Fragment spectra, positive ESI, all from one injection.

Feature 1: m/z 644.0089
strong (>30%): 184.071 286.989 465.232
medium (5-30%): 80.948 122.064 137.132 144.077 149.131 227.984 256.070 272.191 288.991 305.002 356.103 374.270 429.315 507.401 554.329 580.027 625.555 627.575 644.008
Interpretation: Low-mass fragments fit 149.131 C11H17+, 137.132 C10H17+. No confident formula. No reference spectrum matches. Observed at 7.7 min.

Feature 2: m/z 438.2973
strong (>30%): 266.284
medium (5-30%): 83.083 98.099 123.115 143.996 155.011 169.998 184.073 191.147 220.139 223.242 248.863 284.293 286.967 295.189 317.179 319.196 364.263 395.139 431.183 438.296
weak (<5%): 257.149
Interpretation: Tentatively the lipid LPE O-16:1 (C21H44NO6P, [M+H]+). Observed at 6.8 min.
Fragment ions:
- m/z 123.115 C9H15+
- m/z 184.073 C5H15NO4P+
- m/z 223.242 C16H31+
- m/z 257.149 C10H26O5P+
- m/z 266.284 C18H36N+
- m/z 284.293 C18H38NO+
- m/z 438.296 C21H45NO6P+ precursor

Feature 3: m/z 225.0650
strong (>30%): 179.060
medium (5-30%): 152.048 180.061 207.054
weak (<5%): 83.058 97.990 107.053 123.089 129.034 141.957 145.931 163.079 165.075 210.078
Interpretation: Likely phenazine-1-carboxylic acid, O=C(O)c1cccc2nc3ccccc3nc12 (C13H8N2O2, [M+H]+). This scan alone may not settle the call. Observed at 4.3 min.
Fragment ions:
- m/z 152.048 C11H6N+ (loss of C2H3NO2)
- m/z 179.060 C12H7N2+ (loss of CH2O2)
- m/z 207.054 C13H7N2O+ (loss of H2O)
Possible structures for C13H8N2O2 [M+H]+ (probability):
- 0.86 phenazine-1-carboxylic acid, O=C(O)c1cccc2nc3ccccc3nc12
- 0.14 other

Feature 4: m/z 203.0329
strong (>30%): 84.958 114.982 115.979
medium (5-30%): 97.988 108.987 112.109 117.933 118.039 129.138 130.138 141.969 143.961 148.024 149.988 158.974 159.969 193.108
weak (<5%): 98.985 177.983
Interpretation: Likely inorganic or metal-containing ion. Observed at 1.8 min.

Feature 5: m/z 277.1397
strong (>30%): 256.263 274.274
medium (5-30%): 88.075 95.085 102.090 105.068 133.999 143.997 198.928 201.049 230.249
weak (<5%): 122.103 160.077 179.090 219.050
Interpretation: Low-mass fragments fit 95.085 C7H11+, 88.075 C4H10NO+. No confident formula. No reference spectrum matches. Observed at 5.0 min.

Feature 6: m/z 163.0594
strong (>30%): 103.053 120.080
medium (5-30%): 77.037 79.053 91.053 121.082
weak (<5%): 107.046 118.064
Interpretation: No confident formula. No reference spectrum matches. Observed at 0.7 min.

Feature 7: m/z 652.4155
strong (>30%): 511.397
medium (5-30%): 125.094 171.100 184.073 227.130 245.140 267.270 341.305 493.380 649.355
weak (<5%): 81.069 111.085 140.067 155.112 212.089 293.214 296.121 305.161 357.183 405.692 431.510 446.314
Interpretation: Composition C32H63NO10P+; not identified further. This scan alone may not settle the call. Observed at 8.0 min.
Fragment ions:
- m/z 81.069 C6H9+
- m/z 171.100 C9H15O3+
- m/z 184.073 C5H15NO4P+
- m/z 227.130 C15H17NO+•
- m/z 493.380 C30H54O3P+
- m/z 511.397 C30H55O6+

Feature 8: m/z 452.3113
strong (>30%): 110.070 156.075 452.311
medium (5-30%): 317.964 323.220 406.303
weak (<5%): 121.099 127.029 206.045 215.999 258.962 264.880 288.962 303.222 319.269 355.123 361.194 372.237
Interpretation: Best ion formula, uncertain: C24H42N3O5+. This scan alone may not settle the call. Observed at 4.2 min.
Fragment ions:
- m/z 156.075 C6H10N3O2+
- m/z 323.220 C19H31O4+
- m/z 406.303 C23H40N3O3+ (loss of CH2O2)
- m/z 452.311 C24H42N3O5+ precursor

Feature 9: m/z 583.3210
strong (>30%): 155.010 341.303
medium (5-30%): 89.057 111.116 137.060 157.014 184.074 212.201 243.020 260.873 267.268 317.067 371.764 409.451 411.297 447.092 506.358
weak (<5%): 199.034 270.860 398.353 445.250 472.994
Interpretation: Likely the lipid LPI 18:0 (C27H53O12P, [M+H-H2O]+). This scan alone may not settle the call. Observed at 7.7 min.
Fragment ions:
- m/z 111.116 C8H15+
- m/z 137.060 C8H9O2+
- m/z 155.010 C3H8O5P+
- m/z 243.020 C13H8O3P+
- m/z 267.268 C18H35O+
- m/z 341.303 C21H41O3+

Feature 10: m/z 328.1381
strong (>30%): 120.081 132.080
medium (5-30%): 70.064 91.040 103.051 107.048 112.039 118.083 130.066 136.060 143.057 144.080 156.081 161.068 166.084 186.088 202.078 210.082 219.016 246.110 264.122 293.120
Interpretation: Best ion formula, uncertain: C15H22NO7+. Observed at 0.6 min.
Fragment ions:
- m/z 70.064 C4H8N+
- m/z 91.040 C3H7O3+
- m/z 107.048 C7H7O+
- m/z 112.039 C5H6NO2+
- m/z 120.081 C8H10N+
- m/z 132.080 C9H10N+
- m/z 136.060 C4H10NO4+
- m/z 144.080 C10H10N+
- m/z 156.081 C11H10N+
- m/z 246.110 C14H16NO3+ (loss of CH6O4)
- m/z 264.122 C14H18NO4+ (loss of CH2O2 + H2O)

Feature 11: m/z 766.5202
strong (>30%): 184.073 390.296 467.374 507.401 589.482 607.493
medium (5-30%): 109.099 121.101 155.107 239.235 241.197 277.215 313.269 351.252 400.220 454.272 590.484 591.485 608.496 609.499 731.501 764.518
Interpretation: Best ion formula, uncertain: C39H77NO11P+. Observed at 7.8 min.
Fragment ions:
- m/z 121.101 C9H13+
- m/z 155.107 C9H15O2+
- m/z 184.073 C5H15NO4P+
- m/z 239.235 C16H31O+
- m/z 277.215 C18H29O2+
- m/z 351.252 C21H35O4+
- m/z 507.401 C31H55O5+
- m/z 589.482 C37H65O5+
- m/z 607.493 C37H67O6+
- m/z 608.496 C33H71NO6P+

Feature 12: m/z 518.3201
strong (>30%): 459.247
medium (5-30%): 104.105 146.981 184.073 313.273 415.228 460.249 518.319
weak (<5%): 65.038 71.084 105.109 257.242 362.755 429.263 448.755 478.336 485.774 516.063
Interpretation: Tentatively the lipid LPC 16:0 (C24H50NO7P, [M+Na]+). This scan alone may not settle the call. Observed at 6.6 min.
Fragment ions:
- m/z 146.981 C2H5NaO4P+
- m/z 313.273 C19H37O3+
- m/z 459.247 C21H41NaO7P+ (loss of C3H9N)
- m/z 518.319 C24H50NNaO7P+ precursor

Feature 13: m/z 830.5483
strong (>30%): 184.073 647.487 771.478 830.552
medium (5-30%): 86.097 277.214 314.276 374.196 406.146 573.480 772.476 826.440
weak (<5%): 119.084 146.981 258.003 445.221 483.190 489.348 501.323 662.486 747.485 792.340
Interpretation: Likely the lipid PC 34:1;O3 (C42H82NO11P, [M+Na]+). This scan alone may not settle the call. Observed at 7.8 min.
Fragment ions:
- m/z 86.097 C5H12N+
- m/z 119.084 C9H11+
- m/z 146.981 C2H5NaO4P+
- m/z 445.221 C25H33O7+
- m/z 573.480 C35H66NaO4+
- m/z 771.478 C39H73NaO11P+ (loss of C3H9N)
- m/z 830.552 C42H82NNaO11P+ precursor

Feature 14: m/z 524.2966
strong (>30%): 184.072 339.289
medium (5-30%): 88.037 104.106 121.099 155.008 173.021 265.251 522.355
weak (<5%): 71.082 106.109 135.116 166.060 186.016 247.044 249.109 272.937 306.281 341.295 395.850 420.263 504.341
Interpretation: Likely formula C24H46NO9P ([M+H]+, ion C24H47NO9P+). Observed at 6.8 min.
Fragment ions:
- m/z 173.021 C3H10O6P+
- m/z 184.072 C5H15NO4P+
- m/z 265.251 C18H33O+
- m/z 339.289 C21H39O3+

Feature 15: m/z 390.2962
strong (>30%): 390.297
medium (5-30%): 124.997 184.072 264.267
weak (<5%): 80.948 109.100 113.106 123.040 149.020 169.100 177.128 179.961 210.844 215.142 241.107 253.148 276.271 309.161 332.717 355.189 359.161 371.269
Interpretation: Low-mass fragments fit 169.100 C13H13+, 113.106 C6H13N2+, 109.100 C8H13+. No confident formula. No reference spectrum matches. Observed at 7.8 min.

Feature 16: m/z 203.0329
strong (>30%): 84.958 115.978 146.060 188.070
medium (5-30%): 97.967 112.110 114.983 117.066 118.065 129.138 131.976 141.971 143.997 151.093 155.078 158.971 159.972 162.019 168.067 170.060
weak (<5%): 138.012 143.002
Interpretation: Likely calcium adduct ion: CaC6H10N3ONa+. Observed at 1.0 min.

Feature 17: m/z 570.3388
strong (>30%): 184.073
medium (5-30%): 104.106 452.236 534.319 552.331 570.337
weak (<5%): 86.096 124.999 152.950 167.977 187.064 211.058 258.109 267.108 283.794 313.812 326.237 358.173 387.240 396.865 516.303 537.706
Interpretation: Tentatively the lipid LPC 18:1;O3 (C26H52NO10P, [M+H]+). Observed at 3.8 min.
Fragment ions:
- m/z 86.096 C5H12N+
- m/z 104.106 C5H14NO+
- m/z 124.999 C2H6O4P+
- m/z 184.073 C5H15NO4P+
- m/z 258.109 C8H21NO6P+
- m/z 452.236 C20H39NO8P+
- m/z 534.319 C26H49NO8P+ (loss of 2 H2O)
- m/z 570.337 C26H53NO10P+ precursor

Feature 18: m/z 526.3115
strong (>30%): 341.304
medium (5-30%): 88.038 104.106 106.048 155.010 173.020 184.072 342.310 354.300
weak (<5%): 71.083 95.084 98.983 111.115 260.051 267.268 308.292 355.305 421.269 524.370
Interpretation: Tentatively the lipid LPS 18:0 (C24H48NO9P, [M+H]+). Observed at 7.4 min.
Fragment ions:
- m/z 98.983 H4O4P+
- m/z 104.106 C5H14NO+
- m/z 155.010 C3H8O5P+
- m/z 173.020 C3H10O6P+
- m/z 184.072 C5H15NO4P+
- m/z 267.268 C18H35O+
- m/z 341.304 C21H41O3+
- m/z 354.300 C21H40NO3+
- m/z 421.269 C21H42O6P+

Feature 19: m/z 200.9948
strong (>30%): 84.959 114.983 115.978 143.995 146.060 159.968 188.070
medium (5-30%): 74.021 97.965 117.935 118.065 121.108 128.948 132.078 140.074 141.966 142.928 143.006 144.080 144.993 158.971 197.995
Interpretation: No confident formula. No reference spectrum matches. Observed at 1.3 min.

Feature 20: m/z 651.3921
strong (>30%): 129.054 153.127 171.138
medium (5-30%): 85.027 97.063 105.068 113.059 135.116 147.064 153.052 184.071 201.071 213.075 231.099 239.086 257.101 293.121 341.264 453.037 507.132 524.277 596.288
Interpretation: Likely formula C32H58O13 ([M+H]+, ion C32H59O13+). Likely class: Fatty Acyls. Observed at 6.7 min.
Fragment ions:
- m/z 85.027 C4H5O2+
- m/z 113.059 C6H9O2+
- m/z 129.054 C6H9O3+
- m/z 135.116 C10H15+
- m/z 147.064 C6H11O4+
- m/z 153.127 C10H17O+
- m/z 184.071 C9H12O4+•
- m/z 213.075 C10H13O5+
- m/z 257.101 C12H17O6+
- m/z 293.121 C12H21O8+
Possible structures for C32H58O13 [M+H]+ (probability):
- 0.40 Rha-Rha-C10-C10, CCCCCCCC(CC(=O)O)OC(=O)CC(CCCCCCC)OC1OC(C)C(O)C(O)C1OC1OC(C)C(O)C(O)C1O
- 0.10 CCCCCCCC(CC(=O)O)OC(=O)CC(CCCCCCC)OC1OC(C)C(O)C(OC2OC(C)C(O)C(O)C2O)C1O
- 0.50 other

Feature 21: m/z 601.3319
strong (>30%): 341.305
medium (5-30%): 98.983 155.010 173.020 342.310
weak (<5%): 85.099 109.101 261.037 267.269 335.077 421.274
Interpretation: Likely the lipid LPI 18:0 (C27H53O12P, [M+H]+). Observed at 7.7 min.
Fragment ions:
- m/z 98.983 H4O4P+
- m/z 155.010 C3H8O5P+
- m/z 173.020 C3H10O6P+
- m/z 341.305 C21H41O3+

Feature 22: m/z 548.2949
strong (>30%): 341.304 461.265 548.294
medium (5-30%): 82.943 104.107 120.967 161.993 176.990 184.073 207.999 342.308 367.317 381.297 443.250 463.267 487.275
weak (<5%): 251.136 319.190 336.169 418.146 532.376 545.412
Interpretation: Likely the lipid LPS 18:0 (C24H48NO9P, [M+Na]+). Observed at 7.4 min.
Fragment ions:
- m/z 104.107 C5H14NO+
- m/z 120.967 C2H2O4P+
- m/z 161.993 C2H6NNaO4P+
- m/z 341.304 C21H41O3+
- m/z 443.250 C21H41NaO6P+
- m/z 487.275 C23H45NaO7P+ (loss of CH3NO2)
- m/z 548.294 C24H48NNaO9P+ precursor

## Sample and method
MS platform: impact
Preparation in this study: Cultures extracted with 1:1 ethyl acetate/methanol, dried, resuspended in methanol with glycocholic acid, diluted 10-fold. Bruker Maxis II qTOF, Agilent UPLC, Kinetex C18, 9 min water-acetonitrile gradient with 0.1% formic acid, positive mode data-dependent MS/MS.
Time: 72 h
Medium: SCFM1 with 0.5% porcine gastric mucin
Run type: medium control
Title: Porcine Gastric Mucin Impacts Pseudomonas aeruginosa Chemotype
